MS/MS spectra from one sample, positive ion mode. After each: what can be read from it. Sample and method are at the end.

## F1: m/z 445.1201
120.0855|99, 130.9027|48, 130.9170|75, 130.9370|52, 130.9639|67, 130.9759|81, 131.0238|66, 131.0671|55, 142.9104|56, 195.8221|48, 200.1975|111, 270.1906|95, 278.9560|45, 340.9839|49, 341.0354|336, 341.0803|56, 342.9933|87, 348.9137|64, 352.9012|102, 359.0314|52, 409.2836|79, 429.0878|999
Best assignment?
Likely siloxane background ion. A better scan would help confirm this. RT 2.3 min.

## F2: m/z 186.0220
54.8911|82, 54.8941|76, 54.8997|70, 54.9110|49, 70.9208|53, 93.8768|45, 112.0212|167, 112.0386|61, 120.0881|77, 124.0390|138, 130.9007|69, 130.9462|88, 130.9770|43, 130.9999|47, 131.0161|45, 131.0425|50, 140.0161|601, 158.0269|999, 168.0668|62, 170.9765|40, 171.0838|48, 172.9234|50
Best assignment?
Ion C7H8NO3S+, likely [M+H]+ of C7H7NO3S; structure open. A better scan would help confirm this. RT 2.6 min.
Peak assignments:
112.0212 C5H6NS+ (C2H2O3 lost)
112.0386 C5H6NO2+ (C2H2OS lost)
124.0390 C6H6NO2+ (CH2OS lost)
140.0161 C6H6NOS+ (CH2O2 lost)
158.0269 C6H8NO2S+ (CO lost)

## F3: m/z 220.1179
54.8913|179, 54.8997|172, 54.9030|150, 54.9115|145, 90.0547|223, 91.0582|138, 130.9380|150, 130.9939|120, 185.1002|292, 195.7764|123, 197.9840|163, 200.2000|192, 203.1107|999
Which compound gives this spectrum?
Best ion formula, uncertain: C9H18NO5+. A better scan would help confirm this. Much of the strong signal is not assigned to this ion. RT 2.7 min.

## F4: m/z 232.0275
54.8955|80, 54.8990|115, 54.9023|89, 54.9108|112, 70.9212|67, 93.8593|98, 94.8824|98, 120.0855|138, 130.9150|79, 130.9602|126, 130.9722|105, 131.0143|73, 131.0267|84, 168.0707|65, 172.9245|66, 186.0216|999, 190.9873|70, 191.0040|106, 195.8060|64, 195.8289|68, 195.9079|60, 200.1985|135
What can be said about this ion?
Best ion formula, uncertain: C8H10NO5S+. RT 2.7 min.
Peak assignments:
186.0216 C7H8NO3S+ (CH2O2 lost)

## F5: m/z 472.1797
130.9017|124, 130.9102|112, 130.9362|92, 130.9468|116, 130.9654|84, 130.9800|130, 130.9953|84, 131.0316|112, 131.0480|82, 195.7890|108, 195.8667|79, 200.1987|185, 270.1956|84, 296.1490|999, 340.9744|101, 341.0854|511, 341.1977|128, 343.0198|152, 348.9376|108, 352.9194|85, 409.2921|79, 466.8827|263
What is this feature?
Best ion formula, uncertain: C21H30NO11+. A better scan would help confirm this. RT 2.7 min.

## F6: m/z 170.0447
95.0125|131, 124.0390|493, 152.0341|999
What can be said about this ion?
[M+H]+ of C7H7NO4, probably N-(2-furoyl)glycine, O=C(O)CNC(=O)c1ccco1. RT 2.7 min.
Peak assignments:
95.0125 C5H3O2+ (C2H5NO2 lost)
124.0390 C6H6NO2+ (CH2O2 lost)
152.0341 C7H6NO3+ (H2O lost)
Candidates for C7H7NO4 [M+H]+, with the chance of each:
N-(2-furoyl)glycine, O=C(O)CNC(=O)c1ccco1, p=76%
none of these, p=24%

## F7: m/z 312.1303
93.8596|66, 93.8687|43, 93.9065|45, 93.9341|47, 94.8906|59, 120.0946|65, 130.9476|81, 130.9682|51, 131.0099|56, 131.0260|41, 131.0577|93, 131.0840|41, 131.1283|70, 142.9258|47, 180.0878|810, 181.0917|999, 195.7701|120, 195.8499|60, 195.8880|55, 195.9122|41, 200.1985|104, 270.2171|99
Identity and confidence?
Tentatively N2,N2-Dimethylguanosine, CN(C)c1nc2c(ncn2C2OC(CO)C(O)C2O)c(=O)[nH]1 (C12H17N5O5, [M+H]+). A better scan would help confirm this. RT 2.8 min.
Peak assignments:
180.0878 C7H10N5O+ (C5H8O4 lost)
181.0917 C4H13N4O4+ (C8H5NO lost)
Candidates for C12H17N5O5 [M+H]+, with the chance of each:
N2,N2-Dimethylguanosine, CN(C)c1nc2c(ncn2C2OC(CO)C(O)C2O)c(=O)[nH]1, p=53%
1,7-Dimethylguanosine, Cn1c(N)nc2c(c1=O)n(C)c[n+]2C1OC(CO)C(O)C1[O-], p=7%
none of these, p=40%

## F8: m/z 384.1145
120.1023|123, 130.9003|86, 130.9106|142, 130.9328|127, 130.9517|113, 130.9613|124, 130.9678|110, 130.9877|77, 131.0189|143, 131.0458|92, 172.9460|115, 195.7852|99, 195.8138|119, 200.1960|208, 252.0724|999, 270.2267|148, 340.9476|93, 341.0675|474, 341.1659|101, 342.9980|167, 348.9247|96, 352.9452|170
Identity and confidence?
[M+H]+ of C14H17N5O8, probably S-N6-succinyladenosine, O=C(O)CC(Nc1ncnc2c1ncn2C1OC(CO)C(O)C1O)C(=O)O. Much of the strong signal is not assigned to this ion. RT 3.0 min.

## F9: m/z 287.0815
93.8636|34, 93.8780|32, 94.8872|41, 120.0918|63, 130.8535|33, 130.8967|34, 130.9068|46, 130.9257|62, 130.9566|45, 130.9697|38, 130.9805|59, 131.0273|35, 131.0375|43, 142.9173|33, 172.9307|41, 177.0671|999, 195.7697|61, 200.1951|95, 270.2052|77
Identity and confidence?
Best ion formula, uncertain: C9H21O6P2+. A better scan would help confirm this. RT 3.1 min.
Peak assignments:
177.0671 C7H14O3P+ (C2H7O3P lost)
Candidates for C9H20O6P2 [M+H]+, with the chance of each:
CCC1(COP(C)(=O)OC)COP(C)(=O)OC1, p=24%
none of these, p=76%

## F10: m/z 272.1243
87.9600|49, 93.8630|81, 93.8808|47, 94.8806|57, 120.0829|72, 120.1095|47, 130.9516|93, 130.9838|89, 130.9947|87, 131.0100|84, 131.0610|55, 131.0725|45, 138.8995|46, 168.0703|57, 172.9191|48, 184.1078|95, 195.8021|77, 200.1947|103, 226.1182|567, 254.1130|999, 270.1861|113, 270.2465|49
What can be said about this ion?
Best ion formula, uncertain: C11H18N3O5+. RT 3.2 min.
Peak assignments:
131.0610 C8H7N2+ (C3H11NO5 lost)
184.1078 C8H14N3O2+ (C3H4O3 lost)
226.1182 C10H16N3O3+ (CH2O2 lost)
254.1130 C11H16N3O4+ (H2O lost)

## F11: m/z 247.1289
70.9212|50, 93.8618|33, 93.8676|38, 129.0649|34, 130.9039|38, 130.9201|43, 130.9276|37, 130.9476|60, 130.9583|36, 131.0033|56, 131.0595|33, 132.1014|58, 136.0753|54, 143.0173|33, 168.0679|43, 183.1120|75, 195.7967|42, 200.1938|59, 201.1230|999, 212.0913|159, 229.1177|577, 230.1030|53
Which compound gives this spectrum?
Ion C10H19N2O5+, likely [M+H]+ of C10H18N2O5; structure open. RT 3.5 min.
Peak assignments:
132.1014 C6H14NO2+ (C4H5NO3 lost)
136.0753 C8H10NO+ (C2H9NO4 lost)
183.1120 C9H15N2O2+ (CH2O2 + H2O lost)
201.1230 C9H17N2O3+ (CH2O2 lost)
212.0913 C10H14NO4+ (H2O + NH3 lost)
229.1177 C10H17N2O4+ (H2O lost)

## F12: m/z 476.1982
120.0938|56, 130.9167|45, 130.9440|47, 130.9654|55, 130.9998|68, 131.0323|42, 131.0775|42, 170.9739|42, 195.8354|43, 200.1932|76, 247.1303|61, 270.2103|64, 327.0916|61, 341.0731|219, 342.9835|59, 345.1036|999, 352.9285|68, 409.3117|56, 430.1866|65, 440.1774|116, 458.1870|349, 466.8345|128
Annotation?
Neutral losses: H2O to 458.1870, 2 H2O to 440.1774. RT 3.5 min.

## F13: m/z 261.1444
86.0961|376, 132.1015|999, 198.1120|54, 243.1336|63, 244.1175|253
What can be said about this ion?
Tentatively 2-[[(4S)-4-amino-4-carboxybutanoyl]amino]hexanoic acid, CCCCC(NC(=O)CCC(N)C(=O)O)C(=O)O or a related isomer (C11H20N2O5, [M+H]+). RT 3.8 min.
Peak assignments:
86.0961 C5H12N+ (C6H9NO5 lost)
132.1015 C6H14NO2+ (C5H7NO3 lost)
198.1120 C10H16NO3+ (CH5NO2 lost)
243.1336 C11H19N2O4+ (H2O lost)
244.1175 C11H18NO5+ (NH3 lost)

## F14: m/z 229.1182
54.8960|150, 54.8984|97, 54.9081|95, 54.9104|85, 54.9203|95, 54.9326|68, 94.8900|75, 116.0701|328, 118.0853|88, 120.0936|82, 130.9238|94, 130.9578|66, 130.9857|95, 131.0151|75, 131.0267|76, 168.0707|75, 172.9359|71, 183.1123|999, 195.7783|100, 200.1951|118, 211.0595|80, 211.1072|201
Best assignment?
Ion C10H17N2O4+, likely [M+H]+ of C10H16N2O4; structure open. RT 3.9 min.
Peak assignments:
116.0701 C5H10NO2+ (C5H7NO2 lost)
118.0853 C5H12NO2+ (C5H5NO2 lost)
183.1123 C9H15N2O2+ (CH2O2 lost)
211.1072 C10H15N2O3+ (H2O lost)

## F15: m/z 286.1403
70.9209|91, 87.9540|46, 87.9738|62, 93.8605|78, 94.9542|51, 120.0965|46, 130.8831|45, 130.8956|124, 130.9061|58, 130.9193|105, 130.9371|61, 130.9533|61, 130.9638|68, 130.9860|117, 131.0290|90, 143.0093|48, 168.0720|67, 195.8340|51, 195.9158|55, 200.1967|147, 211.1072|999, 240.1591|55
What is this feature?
Ion C12H20N3O5+, likely [M+H]+ of C12H19N3O5; structure open. A better scan would help confirm this. RT 3.9 min.
Peak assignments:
143.0093 C4H3N2O4+ (C8H17NO lost)
211.1072 C10H15N2O3+ (C2H5NO2 lost)

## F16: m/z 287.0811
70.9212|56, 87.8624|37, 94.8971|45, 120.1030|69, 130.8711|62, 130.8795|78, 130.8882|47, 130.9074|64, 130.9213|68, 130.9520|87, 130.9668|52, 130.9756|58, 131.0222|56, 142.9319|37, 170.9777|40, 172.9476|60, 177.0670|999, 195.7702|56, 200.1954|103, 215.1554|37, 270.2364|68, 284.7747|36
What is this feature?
Tentatively CCC1(COP(C)(=O)OC)COP(C)(=O)OC1 (C9H20O6P2, [M+H]+). A better scan would help confirm this. RT 4.0 min.
Peak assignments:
177.0670 C7H14O3P+ (C2H7O3P lost)
Candidates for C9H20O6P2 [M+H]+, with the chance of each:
CCC1(COP(C)(=O)OC)COP(C)(=O)OC1, p=51%
none of these, p=49%

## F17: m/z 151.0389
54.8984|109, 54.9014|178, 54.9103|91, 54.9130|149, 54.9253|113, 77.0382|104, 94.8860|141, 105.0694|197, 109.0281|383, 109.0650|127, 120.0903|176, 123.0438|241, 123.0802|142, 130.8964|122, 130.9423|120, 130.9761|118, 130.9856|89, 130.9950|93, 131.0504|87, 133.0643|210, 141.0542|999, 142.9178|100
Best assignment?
Best ion formula, uncertain: C8H7O3+. RT 4.2 min.

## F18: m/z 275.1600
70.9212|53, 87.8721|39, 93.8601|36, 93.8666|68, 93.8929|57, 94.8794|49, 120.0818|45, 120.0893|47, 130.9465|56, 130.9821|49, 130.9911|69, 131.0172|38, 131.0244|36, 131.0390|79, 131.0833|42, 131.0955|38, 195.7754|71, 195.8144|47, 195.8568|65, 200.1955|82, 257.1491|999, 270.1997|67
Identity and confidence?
Ion C12H23N2O5+, likely [M+H]+ of C12H22N2O5; structure open. RT 4.5 min.
Peak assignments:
257.1491 C12H21N2O4+ (H2O lost)

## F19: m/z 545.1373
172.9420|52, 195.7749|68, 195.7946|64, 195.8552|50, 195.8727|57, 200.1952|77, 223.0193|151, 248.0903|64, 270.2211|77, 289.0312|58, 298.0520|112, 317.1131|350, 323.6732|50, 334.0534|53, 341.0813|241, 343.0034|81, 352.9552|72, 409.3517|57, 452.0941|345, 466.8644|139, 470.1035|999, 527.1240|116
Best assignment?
Ion C21H29N4O9S2+, likely [M+H]+ of C21H28N4O9S2; structure open. RT 4.5 min.
Peak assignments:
248.0903 C13H14NO4+
270.2211 C19H28N+
343.0034 C12H11N2O6S2+
452.0941 C19H22N3O6S2+ (C2H7NO3 lost)
470.1035 C19H24N3O7S2+ (C2H5NO2 lost)
527.1240 C21H27N4O8S2+ (H2O lost)
Candidates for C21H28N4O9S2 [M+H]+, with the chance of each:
NC(CSSCC(NC(=O)CCC(NC(=O)Cc1ccccc1)C(=O)O)C(=O)NCC(=O)O)C(=O)O (in silico), p=17%
none of these, p=83%

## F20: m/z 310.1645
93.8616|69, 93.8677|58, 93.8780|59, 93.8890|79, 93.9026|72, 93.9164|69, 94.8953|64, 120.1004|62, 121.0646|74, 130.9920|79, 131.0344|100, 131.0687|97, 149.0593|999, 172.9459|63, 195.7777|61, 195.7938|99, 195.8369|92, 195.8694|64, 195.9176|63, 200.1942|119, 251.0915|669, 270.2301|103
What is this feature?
Best ion formula, uncertain: C16H24NO5+. RT 4.7 min.
Peak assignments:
121.0646 C8H9O+ (C8H15NO4 lost)
149.0593 C9H9O2+ (C7H15NO3 lost)
251.0915 C13H15O5+ (C3H9N lost)

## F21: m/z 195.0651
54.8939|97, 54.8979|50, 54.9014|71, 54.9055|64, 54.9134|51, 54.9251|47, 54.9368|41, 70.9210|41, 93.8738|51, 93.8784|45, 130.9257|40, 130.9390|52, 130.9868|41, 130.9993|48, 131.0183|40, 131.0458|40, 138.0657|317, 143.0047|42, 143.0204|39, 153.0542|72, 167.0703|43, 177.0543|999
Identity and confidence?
Ion C10H11O4+, likely [M+H]+ of C10H10O4; structure open. RT 4.9 min.
Peak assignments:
153.0542 C8H9O3+ (C2H2O lost)
167.0703 C9H11O3+ (CO lost)
177.0543 C10H9O3+ (H2O lost)

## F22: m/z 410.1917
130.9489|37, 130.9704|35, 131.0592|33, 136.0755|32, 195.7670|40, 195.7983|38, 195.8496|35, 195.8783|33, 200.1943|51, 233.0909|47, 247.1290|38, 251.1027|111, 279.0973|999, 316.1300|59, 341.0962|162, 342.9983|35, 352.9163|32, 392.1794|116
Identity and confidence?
Best ion formula, uncertain: C19H28N3O7+. RT 5.0 min.
Peak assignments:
233.0909 C12H13N2O3+ (C7H15NO4 lost)
251.1027 C12H15N2O4+ (C7H13NO3 lost)
279.0973 C13H15N2O5+ (C6H13NO2 lost)
392.1794 C19H26N3O6+ (H2O lost)
Candidates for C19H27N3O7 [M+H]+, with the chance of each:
Tyr-Asp-Leu, CC(C)CC(NC(=O)C(CC(=O)O)NC(=O)C(N)Cc1ccc(O)cc1)C(=O)O, p=18%
Tyr-Asp-Ile, CCC(C)C(NC(=O)C(CC(=O)O)NC(=O)C(N)Cc1ccc(O)cc1)C(=O)O, p=16%
Asp-Tyr-Ile, CCC(C)C(NC(=O)C(Cc1ccc(O)cc1)NC(=O)C(N)CC(=O)O)C(=O)O, p=5%
none of these, p=61%

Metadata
Organism or sample type: Homo sapiens
MS platform: LTQ Orbitrap
This injection: material: urine; method: positive ionization, DDA, LTQ Orbitrap; treatment: blueberry (Vaccinium corymbosum) supplement; time: 48 h
Study: FBMN Bilberry Blueberry Intervention Human Trial Urine
